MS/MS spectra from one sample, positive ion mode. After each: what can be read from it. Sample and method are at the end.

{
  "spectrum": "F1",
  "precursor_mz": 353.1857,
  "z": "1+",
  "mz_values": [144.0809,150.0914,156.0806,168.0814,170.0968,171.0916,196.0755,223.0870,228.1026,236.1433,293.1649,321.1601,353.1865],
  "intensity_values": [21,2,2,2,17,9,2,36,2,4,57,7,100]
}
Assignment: Precursor loses CH4O to 321.1601, C2H4O2 to 293.1649. Peaks explained: 321.1601 C20H21N2O2+, 293.1649 C19H21N2O+, 223.0870 C14H11N2O+, 171.0916 C11H11N2+, 170.0968 C12H12N+, 144.0809 C10H10N+. [M+H]+ of C21H24N2O3; a weak lead is 3-oxo-coronaridine, CCC1CC2CC3(C(=O)OC)c4[nH]c5ccccc5c4CCN(C2=O)C13 or something close to it. Retention time: 203 s.
Structure candidates for C21H24N2O3 [M+H]+, most likely first: 3-oxo-coronaridine, CCC1CC2CC3(C(=O)OC)c4[nH]c5ccccc5c4CCN(C2=O)C13 (0.39); C=C(CC)CC1CC2(C(=O)OC)c3[nH]c4ccccc4c3CCN2C1=O (0.06); none of these (0.55)

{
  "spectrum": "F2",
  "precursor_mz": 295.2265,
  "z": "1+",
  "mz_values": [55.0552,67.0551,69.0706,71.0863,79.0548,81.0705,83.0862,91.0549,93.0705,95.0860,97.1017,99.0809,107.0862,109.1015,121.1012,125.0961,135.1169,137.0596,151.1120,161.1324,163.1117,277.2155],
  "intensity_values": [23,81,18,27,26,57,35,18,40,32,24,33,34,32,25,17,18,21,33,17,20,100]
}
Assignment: Main product ions: 93.0705 C7H9+, 81.0705 C6H9+, 67.0551 C5H7+. The ion is C18H31O3+. Retention time: 206 s.

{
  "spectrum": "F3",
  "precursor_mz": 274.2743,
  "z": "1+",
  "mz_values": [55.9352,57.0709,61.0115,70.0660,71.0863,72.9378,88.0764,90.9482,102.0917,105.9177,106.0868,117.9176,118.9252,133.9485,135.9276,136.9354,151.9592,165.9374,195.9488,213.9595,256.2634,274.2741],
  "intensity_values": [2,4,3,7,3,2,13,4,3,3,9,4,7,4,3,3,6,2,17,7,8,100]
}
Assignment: Fragments: 256.2634 C16H34NO+, 71.0863 C5H11+, 57.0709 C4H9+. The ion is C16H36NO2+. Retention time: 207 s.

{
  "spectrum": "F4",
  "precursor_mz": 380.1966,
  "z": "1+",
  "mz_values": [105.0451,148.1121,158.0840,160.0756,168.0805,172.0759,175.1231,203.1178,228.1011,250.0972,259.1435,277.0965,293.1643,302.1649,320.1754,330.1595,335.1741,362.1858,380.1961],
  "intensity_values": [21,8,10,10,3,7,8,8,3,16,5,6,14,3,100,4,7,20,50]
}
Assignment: Precursor loses C2H4O2 to 320.1754. Ion formula probably C22H26N3O3+. Retention time: 215 s.

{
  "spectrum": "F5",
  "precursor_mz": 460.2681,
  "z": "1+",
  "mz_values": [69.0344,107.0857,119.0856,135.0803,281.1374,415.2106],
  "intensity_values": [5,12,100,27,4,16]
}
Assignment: Precursor loses C2H7N to 415.2106. Low-mass fragments fit 119.0856 C9H11+, 107.0857 C8H11+. Retention time: 221 s.

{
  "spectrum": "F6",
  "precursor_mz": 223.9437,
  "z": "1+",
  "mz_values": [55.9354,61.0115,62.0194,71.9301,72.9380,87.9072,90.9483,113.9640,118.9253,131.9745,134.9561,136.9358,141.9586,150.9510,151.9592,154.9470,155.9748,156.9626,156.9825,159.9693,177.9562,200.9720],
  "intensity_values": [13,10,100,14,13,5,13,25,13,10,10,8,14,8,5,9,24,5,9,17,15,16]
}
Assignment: Reads as inorganic or metal-containing ion. Retention time: 231 s.

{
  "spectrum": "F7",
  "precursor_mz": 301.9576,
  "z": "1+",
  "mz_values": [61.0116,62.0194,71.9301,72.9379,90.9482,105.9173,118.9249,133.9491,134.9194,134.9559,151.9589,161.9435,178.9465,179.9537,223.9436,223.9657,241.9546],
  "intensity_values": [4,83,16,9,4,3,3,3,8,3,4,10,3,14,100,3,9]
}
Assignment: Reads as inorganic or metal-containing ion. Retention time: 232 s.

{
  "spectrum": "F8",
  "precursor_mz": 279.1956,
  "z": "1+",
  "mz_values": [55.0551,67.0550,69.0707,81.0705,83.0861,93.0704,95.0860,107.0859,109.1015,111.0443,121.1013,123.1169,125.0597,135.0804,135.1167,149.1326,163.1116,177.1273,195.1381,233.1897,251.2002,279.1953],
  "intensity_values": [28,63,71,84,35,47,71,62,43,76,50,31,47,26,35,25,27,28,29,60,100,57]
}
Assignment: Precursor loses CH2O2 to 233.1897. Fragment formulas: 111.0443 C6H7O2+, 95.0860 C7H11+, 81.0705 C6H9+. The ion is C17H27O3+. Retention time: 233 s.

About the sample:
Organism or sample type: Carissa bispinosa
Mass spectrometer: Q Exactive
Study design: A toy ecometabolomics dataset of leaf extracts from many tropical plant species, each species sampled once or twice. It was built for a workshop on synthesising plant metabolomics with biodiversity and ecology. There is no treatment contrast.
Material: leaves
Method: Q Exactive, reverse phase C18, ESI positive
Extract: ethyl acetate (100%)
Data set: sdiv ecometabolomics toydataset
Tags: ecometabolomics
